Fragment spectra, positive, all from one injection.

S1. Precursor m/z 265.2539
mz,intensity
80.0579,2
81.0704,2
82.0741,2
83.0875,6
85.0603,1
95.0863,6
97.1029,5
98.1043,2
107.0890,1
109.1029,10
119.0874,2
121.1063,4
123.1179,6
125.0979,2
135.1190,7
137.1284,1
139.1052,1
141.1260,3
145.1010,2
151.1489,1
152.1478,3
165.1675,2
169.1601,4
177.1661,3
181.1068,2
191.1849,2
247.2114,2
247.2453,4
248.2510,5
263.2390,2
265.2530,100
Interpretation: Composition C18H33O+; not identified further. A better scan would help confirm this. RT 585 s.

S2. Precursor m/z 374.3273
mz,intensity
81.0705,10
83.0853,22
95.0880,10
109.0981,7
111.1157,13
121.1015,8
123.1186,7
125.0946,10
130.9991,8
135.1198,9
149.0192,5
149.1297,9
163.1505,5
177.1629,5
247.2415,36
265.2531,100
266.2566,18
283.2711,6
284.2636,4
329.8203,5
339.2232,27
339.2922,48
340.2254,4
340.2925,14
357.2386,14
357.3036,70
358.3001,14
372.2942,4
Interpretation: C21H44NO4+; most likely C21H40O4 as [M+NH4]+. No structure assigned. Likely class: Glycerolipids. A better scan would help confirm this. Confidence 0.92. RT 586 s.

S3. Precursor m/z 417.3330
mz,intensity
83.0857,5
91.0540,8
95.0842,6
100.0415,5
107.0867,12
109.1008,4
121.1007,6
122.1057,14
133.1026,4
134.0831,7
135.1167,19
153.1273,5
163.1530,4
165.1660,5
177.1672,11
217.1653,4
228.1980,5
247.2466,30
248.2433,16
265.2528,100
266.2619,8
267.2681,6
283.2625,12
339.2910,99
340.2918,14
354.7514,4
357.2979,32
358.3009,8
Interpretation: Candidate ion formulas, none certain: C22H45N2O5+ 0.22. Small ions: 107.0867 C8H11+, 83.0857 C6H11+. RT 588 s.

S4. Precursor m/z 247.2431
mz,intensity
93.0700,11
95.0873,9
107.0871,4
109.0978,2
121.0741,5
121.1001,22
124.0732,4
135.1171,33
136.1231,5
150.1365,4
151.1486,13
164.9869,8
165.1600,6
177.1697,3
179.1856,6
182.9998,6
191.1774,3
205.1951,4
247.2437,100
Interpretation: Composition C18H31+; not identified further. Possibly formed in the source. RT 588 s.

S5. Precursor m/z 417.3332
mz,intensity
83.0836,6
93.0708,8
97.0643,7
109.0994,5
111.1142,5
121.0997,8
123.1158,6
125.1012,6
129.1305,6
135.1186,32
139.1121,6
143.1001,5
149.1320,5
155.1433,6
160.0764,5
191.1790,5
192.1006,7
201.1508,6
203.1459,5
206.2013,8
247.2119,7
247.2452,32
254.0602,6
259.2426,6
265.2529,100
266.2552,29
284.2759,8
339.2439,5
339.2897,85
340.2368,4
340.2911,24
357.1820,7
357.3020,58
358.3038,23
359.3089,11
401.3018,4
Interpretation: Small ions: 135.1186 C10H15+, 93.0708 C7H9+. RT 588 s.

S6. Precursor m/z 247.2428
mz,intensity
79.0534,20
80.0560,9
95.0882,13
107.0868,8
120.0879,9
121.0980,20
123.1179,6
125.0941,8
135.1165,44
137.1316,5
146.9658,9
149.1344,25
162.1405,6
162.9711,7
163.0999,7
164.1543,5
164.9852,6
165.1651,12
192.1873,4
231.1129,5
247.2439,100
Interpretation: Composition C18H31+; not identified further. Possibly formed in the source. RT 590 s.

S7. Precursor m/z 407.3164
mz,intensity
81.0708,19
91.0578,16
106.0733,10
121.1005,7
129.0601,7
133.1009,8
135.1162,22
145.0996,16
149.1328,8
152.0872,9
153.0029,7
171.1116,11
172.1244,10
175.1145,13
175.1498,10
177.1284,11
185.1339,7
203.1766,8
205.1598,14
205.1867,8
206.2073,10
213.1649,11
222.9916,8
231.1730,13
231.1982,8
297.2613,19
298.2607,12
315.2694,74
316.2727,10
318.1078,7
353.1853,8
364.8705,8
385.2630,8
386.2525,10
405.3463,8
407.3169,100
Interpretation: Best ion formula, uncertain: C25H43O4+. Confidence 0.84. RT 590 s.

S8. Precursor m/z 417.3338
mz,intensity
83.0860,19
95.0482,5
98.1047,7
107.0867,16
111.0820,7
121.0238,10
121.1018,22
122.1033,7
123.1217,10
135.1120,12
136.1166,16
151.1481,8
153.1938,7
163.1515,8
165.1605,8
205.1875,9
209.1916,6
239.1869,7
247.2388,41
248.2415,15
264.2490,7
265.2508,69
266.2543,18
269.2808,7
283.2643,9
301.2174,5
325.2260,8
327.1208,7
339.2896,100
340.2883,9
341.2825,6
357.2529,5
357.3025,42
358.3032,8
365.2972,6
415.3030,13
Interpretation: Precursor loses C6H6 to 339.2896. Small ions: 135.1120 C5H15N2O2+, 121.1018 C9H13+, 111.0820 C7H11O+, 107.0867 C8H11+, 83.0860 C6H11+. RT 591 s.

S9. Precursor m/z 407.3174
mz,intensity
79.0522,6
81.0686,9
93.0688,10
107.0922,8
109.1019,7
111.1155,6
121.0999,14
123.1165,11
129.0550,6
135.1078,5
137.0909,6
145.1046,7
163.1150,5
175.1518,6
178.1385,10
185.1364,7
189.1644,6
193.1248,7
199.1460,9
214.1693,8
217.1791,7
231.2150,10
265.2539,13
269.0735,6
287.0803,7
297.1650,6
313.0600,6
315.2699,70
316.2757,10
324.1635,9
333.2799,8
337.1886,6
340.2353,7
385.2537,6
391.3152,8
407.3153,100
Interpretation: Best ion formula, uncertain: C25H43O4+. Confidence 0.84. RT 592 s.

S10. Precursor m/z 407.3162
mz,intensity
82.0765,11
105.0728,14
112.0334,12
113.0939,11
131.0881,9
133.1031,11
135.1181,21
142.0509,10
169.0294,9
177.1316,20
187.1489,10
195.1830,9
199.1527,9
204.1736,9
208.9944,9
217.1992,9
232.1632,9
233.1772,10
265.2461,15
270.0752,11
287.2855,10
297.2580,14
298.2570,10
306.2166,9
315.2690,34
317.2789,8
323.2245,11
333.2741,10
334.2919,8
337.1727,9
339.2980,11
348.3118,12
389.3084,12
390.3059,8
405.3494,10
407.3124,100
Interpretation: Precursor loses H2O to 389.3084. Small ions: 135.1181 C10H15+. RT 593 s.

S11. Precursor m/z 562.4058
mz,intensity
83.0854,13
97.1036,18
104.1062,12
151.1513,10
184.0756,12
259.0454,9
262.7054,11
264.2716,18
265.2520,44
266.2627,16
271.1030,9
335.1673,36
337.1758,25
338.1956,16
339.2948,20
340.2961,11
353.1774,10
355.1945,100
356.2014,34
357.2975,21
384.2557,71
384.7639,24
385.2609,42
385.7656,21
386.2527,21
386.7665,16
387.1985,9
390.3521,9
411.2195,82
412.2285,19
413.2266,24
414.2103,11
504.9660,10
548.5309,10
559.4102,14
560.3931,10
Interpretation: Small ions: 104.1062 C5H14NO+, 83.0854 C6H11+. RT 593 s.

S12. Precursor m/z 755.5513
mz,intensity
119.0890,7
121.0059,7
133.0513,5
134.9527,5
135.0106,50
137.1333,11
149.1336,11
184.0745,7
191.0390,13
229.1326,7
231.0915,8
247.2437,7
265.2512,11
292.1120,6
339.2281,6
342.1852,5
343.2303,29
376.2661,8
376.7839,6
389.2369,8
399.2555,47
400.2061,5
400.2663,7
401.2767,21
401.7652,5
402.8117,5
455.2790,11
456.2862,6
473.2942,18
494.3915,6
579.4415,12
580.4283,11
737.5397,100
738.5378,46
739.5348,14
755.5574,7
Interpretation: Precursor loses H2O to 737.5397. Small ions: 149.1336 C11H17+, 137.1333 C10H17+. RT 593 s.

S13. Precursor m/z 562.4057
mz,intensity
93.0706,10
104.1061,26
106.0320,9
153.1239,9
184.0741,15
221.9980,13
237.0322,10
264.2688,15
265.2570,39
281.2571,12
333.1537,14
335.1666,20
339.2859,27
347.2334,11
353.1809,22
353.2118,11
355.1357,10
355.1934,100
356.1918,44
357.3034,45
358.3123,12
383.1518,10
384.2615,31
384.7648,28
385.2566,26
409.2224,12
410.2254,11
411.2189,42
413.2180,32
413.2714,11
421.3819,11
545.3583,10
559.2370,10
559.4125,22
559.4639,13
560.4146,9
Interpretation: Small ions: 104.1061 C5H14NO+, 93.0706 C7H9+. RT 596 s.

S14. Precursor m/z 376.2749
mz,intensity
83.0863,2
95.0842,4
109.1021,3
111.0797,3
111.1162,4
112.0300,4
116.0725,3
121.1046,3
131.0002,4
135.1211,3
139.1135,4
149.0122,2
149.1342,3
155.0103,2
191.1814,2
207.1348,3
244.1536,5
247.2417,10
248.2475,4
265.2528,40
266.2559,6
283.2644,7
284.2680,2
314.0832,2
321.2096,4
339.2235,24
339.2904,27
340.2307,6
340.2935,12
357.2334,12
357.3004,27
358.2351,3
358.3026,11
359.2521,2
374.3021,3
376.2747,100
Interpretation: Small ions: 149.1342 C11H17+, 139.1135 C9H15O+, 111.1162 C8H15+, 109.1021 C8H13+, 83.0863 C6H11+. RT 599 s.

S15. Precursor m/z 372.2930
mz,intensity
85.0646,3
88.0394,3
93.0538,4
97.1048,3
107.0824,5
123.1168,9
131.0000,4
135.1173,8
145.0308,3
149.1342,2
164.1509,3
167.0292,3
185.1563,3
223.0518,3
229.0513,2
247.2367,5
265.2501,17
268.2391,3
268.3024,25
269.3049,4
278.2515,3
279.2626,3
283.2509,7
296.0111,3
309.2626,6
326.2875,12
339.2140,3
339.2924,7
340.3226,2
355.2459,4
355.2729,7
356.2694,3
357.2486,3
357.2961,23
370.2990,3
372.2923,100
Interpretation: Composition C21H42NO2S+; not identified further. A better scan would help confirm this. RT 600 s.

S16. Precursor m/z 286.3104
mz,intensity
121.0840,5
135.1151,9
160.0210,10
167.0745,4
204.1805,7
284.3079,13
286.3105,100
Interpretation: Best ion formula, uncertain: C18H40NO+. A better scan would help confirm this. RT 601 s.

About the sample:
Organism or sample type: Mus musculus
Mass spectrometer: maXis
Preparation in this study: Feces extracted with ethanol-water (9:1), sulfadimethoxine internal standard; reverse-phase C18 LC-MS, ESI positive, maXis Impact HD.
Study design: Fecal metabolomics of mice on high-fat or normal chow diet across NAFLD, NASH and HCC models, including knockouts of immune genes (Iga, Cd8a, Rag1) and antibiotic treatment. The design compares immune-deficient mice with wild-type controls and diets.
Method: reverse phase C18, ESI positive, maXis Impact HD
Material: feces
Extract: ethanol-water (9:1)
Data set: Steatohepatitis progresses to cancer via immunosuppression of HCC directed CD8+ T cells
